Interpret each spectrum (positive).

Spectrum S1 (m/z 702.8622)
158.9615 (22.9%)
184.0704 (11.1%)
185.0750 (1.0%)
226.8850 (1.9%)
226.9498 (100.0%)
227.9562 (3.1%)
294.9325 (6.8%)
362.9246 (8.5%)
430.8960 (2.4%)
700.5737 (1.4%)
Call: Likely salt cluster ion: C7H14O21P2Na9+. This scan alone may not settle the call. Confidence 0.74. Retention time: 11.7 min.

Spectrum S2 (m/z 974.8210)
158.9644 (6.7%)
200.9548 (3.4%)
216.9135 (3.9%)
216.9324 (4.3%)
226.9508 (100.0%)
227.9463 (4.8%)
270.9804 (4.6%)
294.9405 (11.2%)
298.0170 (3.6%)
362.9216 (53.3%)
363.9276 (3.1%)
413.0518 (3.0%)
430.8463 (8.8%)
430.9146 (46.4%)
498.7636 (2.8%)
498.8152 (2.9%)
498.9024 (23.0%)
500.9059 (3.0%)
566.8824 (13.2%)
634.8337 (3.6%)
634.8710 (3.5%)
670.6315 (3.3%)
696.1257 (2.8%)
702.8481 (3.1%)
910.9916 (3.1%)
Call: Likely salt cluster ion: C14H14O28Na15+. Confidence 0.65. Retention time: 11.6 min.

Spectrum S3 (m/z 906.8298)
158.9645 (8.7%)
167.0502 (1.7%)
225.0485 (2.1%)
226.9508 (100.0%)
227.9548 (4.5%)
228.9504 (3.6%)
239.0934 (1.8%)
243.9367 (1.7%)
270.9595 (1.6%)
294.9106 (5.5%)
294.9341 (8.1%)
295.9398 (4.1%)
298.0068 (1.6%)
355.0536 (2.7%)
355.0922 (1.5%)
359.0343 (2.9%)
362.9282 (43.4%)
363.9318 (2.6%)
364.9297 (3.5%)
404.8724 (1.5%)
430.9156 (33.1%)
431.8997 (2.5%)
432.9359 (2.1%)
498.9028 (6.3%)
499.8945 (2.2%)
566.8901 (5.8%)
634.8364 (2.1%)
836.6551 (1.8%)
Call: Likely salt cluster ion: C13H13O26Na14+. Confidence 0.90. Retention time: 11.8 min.

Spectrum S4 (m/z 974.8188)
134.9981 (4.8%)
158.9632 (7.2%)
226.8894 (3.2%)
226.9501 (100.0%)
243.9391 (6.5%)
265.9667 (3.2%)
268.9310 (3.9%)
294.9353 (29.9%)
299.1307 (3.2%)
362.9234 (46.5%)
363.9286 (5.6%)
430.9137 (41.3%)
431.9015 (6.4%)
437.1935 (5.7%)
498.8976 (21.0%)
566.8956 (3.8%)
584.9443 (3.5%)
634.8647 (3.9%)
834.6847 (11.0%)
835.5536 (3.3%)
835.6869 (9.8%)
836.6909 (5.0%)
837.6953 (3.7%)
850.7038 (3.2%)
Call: Ion formula probably C63H108NO6+. This scan alone may not settle the call. Some main peaks are unassigned, so the spectrum may be mixed. Retention time: 11.1 min.

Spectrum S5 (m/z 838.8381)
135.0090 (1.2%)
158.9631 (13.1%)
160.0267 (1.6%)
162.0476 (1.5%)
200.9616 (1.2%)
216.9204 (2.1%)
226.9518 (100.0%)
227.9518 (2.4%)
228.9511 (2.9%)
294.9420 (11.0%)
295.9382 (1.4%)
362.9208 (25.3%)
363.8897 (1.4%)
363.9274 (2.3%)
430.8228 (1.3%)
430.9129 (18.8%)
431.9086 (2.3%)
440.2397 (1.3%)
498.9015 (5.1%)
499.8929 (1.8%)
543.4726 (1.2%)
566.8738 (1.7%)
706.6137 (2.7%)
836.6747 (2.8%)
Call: Likely salt cluster ion: C12H8O20F6Na11+. Confidence 0.89. Retention time: 11.5 min.

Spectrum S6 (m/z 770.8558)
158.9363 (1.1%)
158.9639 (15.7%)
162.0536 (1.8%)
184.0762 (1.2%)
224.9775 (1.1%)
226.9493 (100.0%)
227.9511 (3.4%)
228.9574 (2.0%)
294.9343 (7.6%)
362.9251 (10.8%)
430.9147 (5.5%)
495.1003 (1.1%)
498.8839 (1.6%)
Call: Likely salt cluster ion: C11H7O18F6Na10+. Confidence 0.90. Retention time: 11.5 min.

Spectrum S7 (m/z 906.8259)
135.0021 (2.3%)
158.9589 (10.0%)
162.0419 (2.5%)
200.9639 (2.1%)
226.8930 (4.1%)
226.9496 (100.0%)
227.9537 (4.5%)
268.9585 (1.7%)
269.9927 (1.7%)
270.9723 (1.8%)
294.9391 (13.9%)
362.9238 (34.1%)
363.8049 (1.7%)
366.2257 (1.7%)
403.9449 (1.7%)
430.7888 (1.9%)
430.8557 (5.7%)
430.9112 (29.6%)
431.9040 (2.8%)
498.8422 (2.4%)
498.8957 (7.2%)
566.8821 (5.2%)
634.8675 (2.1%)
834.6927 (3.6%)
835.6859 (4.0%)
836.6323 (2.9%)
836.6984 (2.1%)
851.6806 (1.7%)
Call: Likely salt cluster ion: C13H13O26Na14+. Confidence 0.90. Retention time: 11.3 min.

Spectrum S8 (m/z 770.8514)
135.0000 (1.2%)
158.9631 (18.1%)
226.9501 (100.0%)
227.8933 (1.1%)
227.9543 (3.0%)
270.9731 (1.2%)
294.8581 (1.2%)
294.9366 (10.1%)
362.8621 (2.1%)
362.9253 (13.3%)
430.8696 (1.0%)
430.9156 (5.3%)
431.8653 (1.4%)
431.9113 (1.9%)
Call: Likely salt cluster ion: C11H7O18F6Na10+. Confidence 0.90. Retention time: 12.1 min.

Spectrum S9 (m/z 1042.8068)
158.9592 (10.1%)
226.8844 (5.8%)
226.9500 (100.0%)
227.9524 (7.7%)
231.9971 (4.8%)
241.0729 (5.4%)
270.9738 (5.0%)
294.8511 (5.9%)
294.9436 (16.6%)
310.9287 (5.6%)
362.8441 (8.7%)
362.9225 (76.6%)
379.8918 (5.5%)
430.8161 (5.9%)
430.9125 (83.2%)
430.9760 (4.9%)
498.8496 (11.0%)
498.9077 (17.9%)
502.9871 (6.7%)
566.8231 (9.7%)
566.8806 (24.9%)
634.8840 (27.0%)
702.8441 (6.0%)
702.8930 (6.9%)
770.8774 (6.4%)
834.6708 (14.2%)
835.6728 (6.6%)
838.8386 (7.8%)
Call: Likely salt cluster ion: C15H11O26F6Na14+. Confidence 0.94. Retention time: 11.2 min.

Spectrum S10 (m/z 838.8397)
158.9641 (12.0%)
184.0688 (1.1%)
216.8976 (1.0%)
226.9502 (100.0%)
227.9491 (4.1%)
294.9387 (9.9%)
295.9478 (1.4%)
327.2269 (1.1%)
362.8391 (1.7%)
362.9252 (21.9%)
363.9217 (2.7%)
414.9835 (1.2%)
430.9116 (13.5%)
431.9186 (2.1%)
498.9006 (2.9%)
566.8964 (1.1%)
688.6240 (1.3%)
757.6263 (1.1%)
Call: Likely salt cluster ion: C12H8O20F6Na11+. Confidence 0.89. Retention time: 12.0 min.

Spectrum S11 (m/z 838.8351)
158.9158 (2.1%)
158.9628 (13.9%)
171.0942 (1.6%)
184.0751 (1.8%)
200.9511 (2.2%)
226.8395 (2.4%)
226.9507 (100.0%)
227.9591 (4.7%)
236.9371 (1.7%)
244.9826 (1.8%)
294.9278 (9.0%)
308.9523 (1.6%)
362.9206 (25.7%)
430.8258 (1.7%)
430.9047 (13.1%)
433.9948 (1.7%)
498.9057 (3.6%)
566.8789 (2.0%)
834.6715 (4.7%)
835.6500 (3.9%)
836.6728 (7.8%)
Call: Likely salt cluster ion: C9H8O17F12P2Na7+. Confidence 0.76. Retention time: 11.0 min.

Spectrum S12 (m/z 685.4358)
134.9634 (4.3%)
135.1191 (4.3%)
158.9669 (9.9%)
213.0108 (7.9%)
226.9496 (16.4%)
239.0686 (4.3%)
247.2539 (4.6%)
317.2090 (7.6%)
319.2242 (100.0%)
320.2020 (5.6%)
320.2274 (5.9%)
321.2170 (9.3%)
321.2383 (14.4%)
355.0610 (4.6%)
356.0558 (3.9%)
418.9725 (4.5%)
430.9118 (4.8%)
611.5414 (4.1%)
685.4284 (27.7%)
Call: Candidate ion formulas, none certain: C37H67O7P2+ (84% of fragment height). Retention time: 11.9 min.

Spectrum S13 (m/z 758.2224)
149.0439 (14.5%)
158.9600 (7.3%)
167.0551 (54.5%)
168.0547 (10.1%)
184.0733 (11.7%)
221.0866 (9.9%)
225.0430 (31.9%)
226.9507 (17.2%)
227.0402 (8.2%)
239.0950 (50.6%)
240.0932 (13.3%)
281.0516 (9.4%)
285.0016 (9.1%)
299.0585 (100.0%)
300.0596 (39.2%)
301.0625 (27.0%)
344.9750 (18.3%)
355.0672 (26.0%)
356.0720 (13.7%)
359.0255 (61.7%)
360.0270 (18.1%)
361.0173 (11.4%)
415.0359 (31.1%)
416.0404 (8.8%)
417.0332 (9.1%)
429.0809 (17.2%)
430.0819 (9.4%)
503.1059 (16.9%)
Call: Likely siloxane background ion. Confidence 0.95. Retention time: 11.1 min.

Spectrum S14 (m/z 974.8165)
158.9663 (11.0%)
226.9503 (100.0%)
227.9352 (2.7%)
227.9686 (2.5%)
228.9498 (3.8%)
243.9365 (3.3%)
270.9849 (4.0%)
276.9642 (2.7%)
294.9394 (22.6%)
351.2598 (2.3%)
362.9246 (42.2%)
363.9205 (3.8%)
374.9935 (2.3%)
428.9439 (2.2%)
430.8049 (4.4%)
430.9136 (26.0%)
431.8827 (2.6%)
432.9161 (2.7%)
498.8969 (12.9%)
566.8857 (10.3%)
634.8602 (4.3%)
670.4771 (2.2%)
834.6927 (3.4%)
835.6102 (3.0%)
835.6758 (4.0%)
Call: Ion formula probably C63H108NO6+. This scan alone may not settle the call. Some main peaks are unassigned, so the spectrum may be mixed. Retention time: 11.2 min.

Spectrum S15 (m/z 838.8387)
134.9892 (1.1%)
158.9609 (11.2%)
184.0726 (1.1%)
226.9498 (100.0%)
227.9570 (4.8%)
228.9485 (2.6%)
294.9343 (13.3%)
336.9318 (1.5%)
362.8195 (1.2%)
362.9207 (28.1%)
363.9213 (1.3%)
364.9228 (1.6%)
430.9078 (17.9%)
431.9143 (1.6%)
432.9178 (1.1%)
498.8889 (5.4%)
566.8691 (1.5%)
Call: Likely salt cluster ion: C12H8O20F6Na11+. Confidence 0.89. Retention time: 12.1 min.

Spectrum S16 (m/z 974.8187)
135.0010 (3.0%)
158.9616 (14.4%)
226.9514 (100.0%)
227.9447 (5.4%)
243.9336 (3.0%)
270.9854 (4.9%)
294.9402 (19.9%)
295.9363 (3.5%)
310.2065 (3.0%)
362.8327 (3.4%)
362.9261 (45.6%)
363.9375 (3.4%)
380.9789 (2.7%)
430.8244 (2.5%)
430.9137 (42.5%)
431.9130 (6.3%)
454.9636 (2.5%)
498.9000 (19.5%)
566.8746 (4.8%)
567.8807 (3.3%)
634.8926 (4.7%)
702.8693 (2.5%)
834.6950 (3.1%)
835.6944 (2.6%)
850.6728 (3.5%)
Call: Ion formula probably C63H108NO6+. This scan alone may not settle the call. Some main peaks are unassigned, so the spectrum may be mixed. Retention time: 11.2 min.

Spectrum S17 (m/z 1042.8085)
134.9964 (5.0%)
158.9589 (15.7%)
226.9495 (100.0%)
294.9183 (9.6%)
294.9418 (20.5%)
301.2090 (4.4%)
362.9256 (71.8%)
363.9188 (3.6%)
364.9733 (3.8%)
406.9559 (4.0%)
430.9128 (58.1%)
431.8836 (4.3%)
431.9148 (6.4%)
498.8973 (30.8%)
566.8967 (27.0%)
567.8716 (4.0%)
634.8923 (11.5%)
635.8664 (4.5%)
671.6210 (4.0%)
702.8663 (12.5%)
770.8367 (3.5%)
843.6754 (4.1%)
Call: Likely salt cluster ion: C15H11O26F6Na14+. Confidence 0.94. Retention time: 11.7 min.

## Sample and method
Source given for the study: animalia
Instrument: maXis
Preparation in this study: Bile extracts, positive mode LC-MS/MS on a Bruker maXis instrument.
Material: bile
Method: positive mode LC-MS/MS, maXis
Study: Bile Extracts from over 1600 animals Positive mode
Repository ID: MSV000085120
